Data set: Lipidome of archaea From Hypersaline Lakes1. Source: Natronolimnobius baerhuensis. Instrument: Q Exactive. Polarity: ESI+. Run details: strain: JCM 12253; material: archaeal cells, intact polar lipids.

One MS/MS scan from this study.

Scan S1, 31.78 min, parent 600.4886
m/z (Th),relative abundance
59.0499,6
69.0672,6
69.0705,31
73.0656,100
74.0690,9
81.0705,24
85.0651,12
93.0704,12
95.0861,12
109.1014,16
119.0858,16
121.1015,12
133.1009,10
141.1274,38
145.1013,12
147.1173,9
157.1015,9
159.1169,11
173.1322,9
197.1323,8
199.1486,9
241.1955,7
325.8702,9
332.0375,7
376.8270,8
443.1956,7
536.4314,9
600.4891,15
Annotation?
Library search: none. Formula: undetermined. Low-mass fragments fit 159.1169 C12H15+, 157.1015 C12H13+, 147.1173 C11H15+, 145.1013 C11H13+, 121.1015 C9H13+, 119.0858 C9H11+, 109.1014 C8H13+, 95.0861 C7H11+, 93.0704 C7H9+, 85.0651 C5H9O+, 81.0705 C6H9+, 73.0656 C4H9O+, 69.0705 C5H9+, 59.0499 C3H7O+.
